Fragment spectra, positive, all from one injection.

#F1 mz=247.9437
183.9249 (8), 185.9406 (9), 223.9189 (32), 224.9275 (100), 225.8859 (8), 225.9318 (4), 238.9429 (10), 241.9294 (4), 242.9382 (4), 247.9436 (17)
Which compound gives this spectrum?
Reads as inorganic or metal-containing ion. (p = 0.80). It comes off at 796 s.

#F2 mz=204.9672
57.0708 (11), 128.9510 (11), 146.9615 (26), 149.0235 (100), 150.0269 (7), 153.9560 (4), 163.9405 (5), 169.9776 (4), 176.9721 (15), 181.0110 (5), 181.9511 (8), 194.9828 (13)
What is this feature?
Reads as inorganic or metal-containing ion. (p = 0.80). It comes off at 796 s.

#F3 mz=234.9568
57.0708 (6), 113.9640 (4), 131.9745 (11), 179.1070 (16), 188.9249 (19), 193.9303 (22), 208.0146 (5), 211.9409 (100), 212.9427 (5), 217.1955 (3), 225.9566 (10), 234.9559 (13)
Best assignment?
Reads as inorganic or metal-containing ion. (p = 0.80). It comes off at 797 s.

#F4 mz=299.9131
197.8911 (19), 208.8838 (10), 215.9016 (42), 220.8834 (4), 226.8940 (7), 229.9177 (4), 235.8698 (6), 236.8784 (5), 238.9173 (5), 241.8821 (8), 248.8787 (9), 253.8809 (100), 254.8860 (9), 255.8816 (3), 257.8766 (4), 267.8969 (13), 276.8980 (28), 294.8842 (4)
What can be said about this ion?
Reads as inorganic or metal-containing ion. (p = 0.80). It comes off at 797 s.

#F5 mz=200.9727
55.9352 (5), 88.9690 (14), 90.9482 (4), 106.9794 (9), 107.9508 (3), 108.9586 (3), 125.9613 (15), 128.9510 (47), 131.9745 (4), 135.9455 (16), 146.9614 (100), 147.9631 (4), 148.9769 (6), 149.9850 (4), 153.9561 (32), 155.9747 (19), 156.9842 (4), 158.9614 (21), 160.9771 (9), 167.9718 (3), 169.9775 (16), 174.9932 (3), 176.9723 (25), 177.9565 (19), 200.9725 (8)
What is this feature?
Reads as inorganic or metal-containing ion. (p = 0.80). It comes off at 798 s.

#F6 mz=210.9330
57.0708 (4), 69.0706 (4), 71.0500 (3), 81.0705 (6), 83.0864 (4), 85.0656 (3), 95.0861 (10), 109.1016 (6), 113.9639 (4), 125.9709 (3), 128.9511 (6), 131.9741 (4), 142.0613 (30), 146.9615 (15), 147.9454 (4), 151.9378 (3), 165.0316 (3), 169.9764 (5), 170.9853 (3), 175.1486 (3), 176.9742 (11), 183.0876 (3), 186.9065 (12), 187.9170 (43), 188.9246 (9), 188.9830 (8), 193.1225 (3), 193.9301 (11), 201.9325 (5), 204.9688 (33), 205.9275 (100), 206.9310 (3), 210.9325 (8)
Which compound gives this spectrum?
Reads as inorganic or metal-containing ion. (p = 0.80). It comes off at 798 s.

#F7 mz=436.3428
57.0708 (9, C4H9+), 71.0862 (13, C5H11+), 98.1044 (6), 98.9847 (8), 149.0234 (100, C8H5O3+), 150.0267 (7), 167.0343 (18, C8H7O4+), 226.8933 (10)
Identity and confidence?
Tentatively Diisononyl phthalate, CC(C)CCCCCCOC(=O)c1ccccc1C(=O)OCCCCCCC(C)C or a related isomer (C26H42O4, [M+NH4]+). This scan alone may not settle the call. (p = 0.52). It comes off at 799 s.
Ranked candidates for C26H42O4 [M+NH4]+: 0.29 Diisononyl phthalate, CC(C)CCCCCCOC(=O)c1ccccc1C(=O)OCCCCCCC(C)C; 0.05 Dinonyl phthalate, CCCCCCCCCOC(=O)c1ccccc1C(=O)OCCCCCCCCC; 0.03 Octyl decyl phthalate, CCCCCCCCCCOC(=O)c1ccccc1C(=O)OCCCCCCCC; 0.03 2-(15-methylheptadecoxycarbonyl)benzoic acid, CCC(C)CCCCCCCCCCCCCCOC(=O)c1ccccc1C(=O)O; 0.03 2-(16-methylheptadecoxycarbonyl)benzoic acid, CC(C)CCCCCCCCCCCCCCCOC(=O)c1ccccc1C(=O)O; 0.57 none of these

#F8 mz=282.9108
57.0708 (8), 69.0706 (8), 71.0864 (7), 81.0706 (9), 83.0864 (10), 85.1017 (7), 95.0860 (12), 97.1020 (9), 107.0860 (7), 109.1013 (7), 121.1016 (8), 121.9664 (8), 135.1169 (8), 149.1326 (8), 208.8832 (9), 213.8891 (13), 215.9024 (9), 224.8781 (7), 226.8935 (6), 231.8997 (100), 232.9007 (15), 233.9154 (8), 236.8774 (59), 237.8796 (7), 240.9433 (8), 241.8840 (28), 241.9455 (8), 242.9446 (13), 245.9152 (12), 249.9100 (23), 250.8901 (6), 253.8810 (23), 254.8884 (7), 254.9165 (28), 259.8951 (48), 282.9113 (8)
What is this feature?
Reads as inorganic or metal-containing ion. (p = 0.80). It comes off at 799 s.

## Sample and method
Species: Mus musculus
MS platform: Q Exactive Plus
Material: cells
Treatment: imidacloprid
Strain: Neuro-2a
Study: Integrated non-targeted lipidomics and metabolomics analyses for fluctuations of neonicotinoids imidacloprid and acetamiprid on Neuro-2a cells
